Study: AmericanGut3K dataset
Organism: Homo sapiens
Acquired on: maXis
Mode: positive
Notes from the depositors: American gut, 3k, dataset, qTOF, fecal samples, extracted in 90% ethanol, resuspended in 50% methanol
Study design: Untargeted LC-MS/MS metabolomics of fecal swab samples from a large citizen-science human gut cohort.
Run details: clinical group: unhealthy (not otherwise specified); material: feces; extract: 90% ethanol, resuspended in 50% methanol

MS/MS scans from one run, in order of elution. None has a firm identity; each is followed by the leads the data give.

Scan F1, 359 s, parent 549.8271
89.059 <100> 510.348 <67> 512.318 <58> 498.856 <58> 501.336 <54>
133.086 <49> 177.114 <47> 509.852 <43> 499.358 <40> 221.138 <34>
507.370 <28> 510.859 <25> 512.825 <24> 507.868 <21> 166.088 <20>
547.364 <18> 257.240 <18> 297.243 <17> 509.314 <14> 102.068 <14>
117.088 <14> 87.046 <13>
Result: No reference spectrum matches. No confident formula. By mass alone: 89.059 C4H9O2+. Possible markers: 89.059 (polyethylene glycol unit).

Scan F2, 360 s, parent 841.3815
841.382 <100>(precursor) 839.406 <35> 781.363 <16>(C39H50N8NaO8+ (loss of C2H4O2)) 779.391 <10> 340.236 <8>
183.113 <8> 279.211 <7>(C21H27+) 339.229 <6> 133.084 <6> 599.319 <6>
837.422 <5> 760.564 <5> 143.085 <4>(C11H11+) 759.560 <4> 147.115 <4>(C11H15+)
223.146 <4> 719.368 <4> 415.184 <4> 720.359 <4> 780.393 <4>
209.126 <4> 121.102 <3>(C9H13+)
Result: Tentative composition C41H54N8NaO10+. This scan alone may not settle the call. Confidence 0.77.

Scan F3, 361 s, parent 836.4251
279.210 <100>(C21H27+) 339.229 <86>(C23H31O2+) 737.503 <55> 759.379 <48>(C37H59O16+ (loss of C2H7NO2)) 399.255 <46>(C28H33NO+•)
836.421 <33>(precursor) 781.365 <32> 738.504 <28> 209.131 <26>(C16H17+) 760.383 <21>
223.148 <17>(C17H19+) 157.101 <17>(C12H13+) 337.256 <17>(C17H37O6+) 133.086 <16> 159.117 <15>(C12H15+)
280.213 <15> 145.101 <15>(C11H13+) 721.331 <14>(C36H51NO14+•) 459.263 <14>(C26H37NO6+•) 147.116 <14>(C11H15+)
117.069 <14>(C9H9+) 210.135 <13>
Result: Tentative composition C39H66NO18+. This ion alone may not settle the call. Confidence 0.54.

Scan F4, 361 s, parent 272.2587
230.248 <100>(C14H32NO+ (loss of C2H2O)) 272.258 <76>(precursor) 93.070 <9>(C7H9+ (loss of C9H25NO2)) 212.232 <9> 231.253 <9>
254.249 <8>(C16H32NO+ (loss of H2O)) 256.256 <8> 217.199 <7> 81.071 <7> 123.116 <7>(C9H15+ (loss of C7H19NO2))
95.084 <6> 108.136 <6> 113.095 <6>(C7H13O+ (loss of C9H21NO)) 232.907 <6> 192.185 <4>
230.205 <4> 207.207 <4>
Result: C16H34NO2+; most likely C16H33NO2 as [M+H]+. No structure assigned. This scan alone may not settle the call. Confidence 0.71.
Ranked candidates for C16H33NO2 [M+H]+: N-dodecyl-N-(2-hydroxyethyl)acetamide, CCCCCCCCCCCCN(CCO)C(C)=O 0.18; other 0.82

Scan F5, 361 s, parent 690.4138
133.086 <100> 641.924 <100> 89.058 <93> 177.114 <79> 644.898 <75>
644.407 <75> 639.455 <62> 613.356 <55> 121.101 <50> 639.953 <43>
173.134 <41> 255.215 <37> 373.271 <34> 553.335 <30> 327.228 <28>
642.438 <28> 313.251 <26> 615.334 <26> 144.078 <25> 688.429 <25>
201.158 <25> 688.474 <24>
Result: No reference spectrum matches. No confident formula. Losses from the precursor: CH2O2 to 644.407. By mass alone: 121.101 C9H13+.

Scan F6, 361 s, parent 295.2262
277.217 <100>(C18H29O2+ (loss of H2O)) 179.142 <66>(C12H19O+ (loss of C6H12O2)) 81.068 <31> 119.087 <28> 93.069 <28>(C7H9+)
95.086 <24>(C7H11+) 147.118 <23> 151.113 <22> 133.095 <21> 278.219 <19>
163.151 <19> 79.055 <18> 161.097 <18>(C11H13O+ (loss of C7H18O2)) 125.101 <15> 109.102 <15>(C8H13+ (loss of C10H18O3))
107.084 <14> 193.194 <12>(C14H25+ (loss of C4H6O3)) 219.875 <11> 159.116 <11>(C12H15+ (loss of C6H16O3)) 291.101 <11>
137.097 <10>(C9H13O+ (loss of C9H18O2)) 280.152 <10>
Result: Ion formula C18H31O3+; adduct and structure open. This scan alone may not settle the call. Confidence 0.98.

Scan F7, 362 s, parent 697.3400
695.362 <100> 697.341 <96>(precursor) 637.318 <43>(C31H50NaO12+ (loss of C2H4O2)) 89.059 <35>(C4H9O2+) 635.339 <21>(C32H52NaO11+ (loss of CH2O3))
638.325 <18> 575.317 <17> 133.085 <16> 577.295 <15>(C29H46NaO10+ (loss of C4H8O4)) 177.111 <14>
576.335 <10> 227.201 <9>(C14H27O2+) 457.254 <9>(C25H38NaO6+) 455.272 <8> 166.091 <8>
578.314 <7> 517.275 <7>(C27H42NaO8+ (loss of C6H12O6)) 87.044 <7>(C4H7O2+) 131.065 <7> 159.118 <7>
693.343 <7> 636.346 <6>
Result: Tentative composition C33H54NaO14+. This scan alone may not settle the call. Confidence 0.81.

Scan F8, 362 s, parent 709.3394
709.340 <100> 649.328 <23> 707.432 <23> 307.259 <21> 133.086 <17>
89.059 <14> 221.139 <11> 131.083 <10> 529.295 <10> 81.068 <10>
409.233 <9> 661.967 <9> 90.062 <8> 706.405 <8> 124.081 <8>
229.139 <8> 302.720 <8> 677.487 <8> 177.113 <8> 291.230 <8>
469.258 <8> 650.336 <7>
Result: Tentative composition C34H54NaO14+. This scan alone may not settle the call.

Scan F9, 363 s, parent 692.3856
615.334 <100>(C31H51O12+ (loss of C2H7NO2)) 255.211 <90>(C19H27+) 689.442 <59> 635.343 <50> 616.339 <49>
159.116 <45>(C12H15+) 171.117 <40>(C13H15+) 375.255 <36>(C26H33NO+•) 177.113 <36> 199.148 <34>(C15H19+)
133.088 <33> 690.427 <32> 637.318 <31> 313.253 <31>(C22H33O+) 555.316 <30>(C29H47O10+ (loss of C4H11NO4))
89.058 <29> 553.337 <29>(C30H49O9+ (loss of C3H9NO5)) 435.275 <28>(C25H39O6+) 692.377 <27>(precursor) 185.133 <25>(C14H17+)
495.293 <25>(C27H43O8+ (loss of C6H15NO6)) 135.116 <24>(C10H15+)
Result: Tentative composition C33H58NO14+. This scan alone may not settle the call. Confidence 0.78.

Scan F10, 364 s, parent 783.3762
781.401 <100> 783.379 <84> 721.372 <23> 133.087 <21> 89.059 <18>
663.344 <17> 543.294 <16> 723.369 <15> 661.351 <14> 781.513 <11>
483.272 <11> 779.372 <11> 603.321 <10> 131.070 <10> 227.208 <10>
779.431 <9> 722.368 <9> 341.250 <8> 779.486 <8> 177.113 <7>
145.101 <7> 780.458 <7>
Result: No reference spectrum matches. No confident formula. By mass alone: 145.101 C11H13+, 131.070 C6H11O3+, 89.059 C4H9O2+. Possible markers: 89.059 (polyethylene glycol unit).

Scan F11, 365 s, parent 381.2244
381.224 <100>(precursor) 321.203 <21>(C17H30NaO4+ (loss of C2H4O2)) 261.181 <4>(C15H26NaO2+ (loss of C4H8O4)) 185.030 <3> 301.232 <3>
319.217 <3> 359.234 <3> 203.178 <3>(C15H23+ (loss of C4H11NaO6)) 173.075 <2> 335.787 <2>
81.068 <2> 83.046 <2>(C3H8NaO+) 136.119 <2> 177.161 <2> 199.044 <2>
131.089 <2> 379.198 <2> 197.027 <2> 263.218 <2> 325.167 <2>
91.052 <2> 116.980 <2>(CH2NaO5+)
Result: Tentative composition C19H34NaO6+. Confidence 0.84.

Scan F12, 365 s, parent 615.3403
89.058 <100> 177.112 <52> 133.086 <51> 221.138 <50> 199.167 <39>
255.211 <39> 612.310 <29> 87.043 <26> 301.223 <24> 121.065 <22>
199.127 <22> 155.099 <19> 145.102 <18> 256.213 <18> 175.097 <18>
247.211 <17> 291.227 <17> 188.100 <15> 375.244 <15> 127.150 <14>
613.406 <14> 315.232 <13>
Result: Tentative composition C31H51O12+. This scan alone may not settle the call.

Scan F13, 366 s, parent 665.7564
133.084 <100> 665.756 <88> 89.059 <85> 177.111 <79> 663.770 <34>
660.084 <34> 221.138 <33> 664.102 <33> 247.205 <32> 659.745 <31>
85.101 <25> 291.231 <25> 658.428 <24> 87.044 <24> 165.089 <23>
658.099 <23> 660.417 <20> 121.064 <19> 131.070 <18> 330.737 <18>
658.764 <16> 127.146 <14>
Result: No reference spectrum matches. No confident formula. By mass alone: 89.059 C4H9O2+, 87.044 C4H7O2+, 85.101 C6H13+. Possible markers: 89.059 (polyethylene glycol unit).

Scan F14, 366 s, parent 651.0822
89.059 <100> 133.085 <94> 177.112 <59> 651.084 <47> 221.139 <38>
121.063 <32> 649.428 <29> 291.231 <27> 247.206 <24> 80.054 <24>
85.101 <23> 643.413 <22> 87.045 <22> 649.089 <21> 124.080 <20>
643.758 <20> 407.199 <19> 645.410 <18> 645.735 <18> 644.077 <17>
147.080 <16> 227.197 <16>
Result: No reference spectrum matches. No confident formula. By mass alone: 89.059 C4H9O2+, 87.045 C4H7O2+, 85.101 C6H13+. Possible markers: 89.059 (polyethylene glycol unit).

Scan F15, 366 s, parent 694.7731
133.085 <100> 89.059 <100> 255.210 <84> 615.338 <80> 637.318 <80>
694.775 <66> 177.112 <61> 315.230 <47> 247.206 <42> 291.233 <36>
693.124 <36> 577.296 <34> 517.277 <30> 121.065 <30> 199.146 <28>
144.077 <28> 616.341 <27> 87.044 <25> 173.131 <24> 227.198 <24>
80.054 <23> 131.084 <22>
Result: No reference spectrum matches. No confident formula. By mass alone: 89.059 C4H9O2+, 87.044 C4H7O2+. Possible markers: 89.059 (polyethylene glycol unit).

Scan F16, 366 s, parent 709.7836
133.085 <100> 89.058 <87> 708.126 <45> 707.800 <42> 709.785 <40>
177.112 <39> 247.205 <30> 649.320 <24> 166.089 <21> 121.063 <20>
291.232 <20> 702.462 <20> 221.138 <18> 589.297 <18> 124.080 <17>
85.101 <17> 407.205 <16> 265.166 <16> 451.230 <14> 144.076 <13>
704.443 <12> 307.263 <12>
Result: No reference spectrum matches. No confident formula. By mass alone: 85.101 C6H13+.

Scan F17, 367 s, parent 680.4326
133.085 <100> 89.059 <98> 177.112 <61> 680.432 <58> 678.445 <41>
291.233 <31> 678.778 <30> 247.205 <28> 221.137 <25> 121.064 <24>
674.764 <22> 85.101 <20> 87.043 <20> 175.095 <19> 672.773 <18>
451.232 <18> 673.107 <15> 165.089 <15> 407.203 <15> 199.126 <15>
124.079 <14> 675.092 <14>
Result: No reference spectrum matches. No confident formula. By mass alone: 89.059 C4H9O2+, 87.043 C4H7O2+, 85.101 C6H13+. Possible markers: 89.059 (polyethylene glycol unit).

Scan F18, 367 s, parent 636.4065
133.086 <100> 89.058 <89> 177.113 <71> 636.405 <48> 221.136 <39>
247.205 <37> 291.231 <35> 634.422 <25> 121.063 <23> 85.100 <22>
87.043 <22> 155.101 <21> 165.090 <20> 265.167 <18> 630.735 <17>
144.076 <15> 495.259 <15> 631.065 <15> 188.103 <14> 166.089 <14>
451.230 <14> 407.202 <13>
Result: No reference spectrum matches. No confident formula. By mass alone: 87.043 C4H7O2+, 85.100 C6H13+.

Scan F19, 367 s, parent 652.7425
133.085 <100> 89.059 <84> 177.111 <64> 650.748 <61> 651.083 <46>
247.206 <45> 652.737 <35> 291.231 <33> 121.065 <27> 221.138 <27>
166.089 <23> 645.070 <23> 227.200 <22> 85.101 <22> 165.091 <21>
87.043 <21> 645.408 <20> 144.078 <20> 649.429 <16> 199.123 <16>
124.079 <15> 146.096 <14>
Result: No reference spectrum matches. No confident formula. By mass alone: 146.096 C10H12N+, 121.065 C8H9O+, 89.059 C4H9O2+, 87.043 C4H7O2+, 85.101 C6H13+. Possible markers: 89.059 (polyethylene glycol unit).

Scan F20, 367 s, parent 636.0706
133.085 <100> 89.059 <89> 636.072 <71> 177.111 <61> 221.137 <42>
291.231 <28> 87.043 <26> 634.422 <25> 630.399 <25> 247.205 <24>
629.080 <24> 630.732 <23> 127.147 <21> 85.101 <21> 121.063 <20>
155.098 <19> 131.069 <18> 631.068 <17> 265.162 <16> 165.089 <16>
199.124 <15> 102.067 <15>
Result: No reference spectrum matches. No confident formula. By mass alone: 127.147 C9H19+, 89.059 C4H9O2+, 87.043 C4H7O2+, 85.101 C6H13+. Possible markers: 89.059 (polyethylene glycol unit).

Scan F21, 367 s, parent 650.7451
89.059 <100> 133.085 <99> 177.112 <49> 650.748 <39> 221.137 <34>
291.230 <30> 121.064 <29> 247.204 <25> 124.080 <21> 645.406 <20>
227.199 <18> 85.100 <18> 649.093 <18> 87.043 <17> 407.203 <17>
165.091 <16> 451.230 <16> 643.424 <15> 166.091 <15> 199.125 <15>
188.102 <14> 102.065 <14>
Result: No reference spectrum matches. No confident formula. By mass alone: 102.065 C3H8N3O+, 89.059 C4H9O2+, 85.100 C6H13+. Possible markers: 89.059 (polyethylene glycol unit).

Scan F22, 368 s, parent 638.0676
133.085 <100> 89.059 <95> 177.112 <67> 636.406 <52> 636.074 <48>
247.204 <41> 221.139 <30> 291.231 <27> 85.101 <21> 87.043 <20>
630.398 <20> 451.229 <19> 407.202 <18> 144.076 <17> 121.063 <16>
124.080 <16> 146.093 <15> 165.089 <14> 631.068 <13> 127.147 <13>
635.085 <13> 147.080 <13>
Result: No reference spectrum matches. No confident formula. By mass alone: 144.076 C5H10N3O2+, 127.147 C9H19+, 89.059 C4H9O2+, 85.101 C6H13+. Possible markers: 89.059 (polyethylene glycol unit).
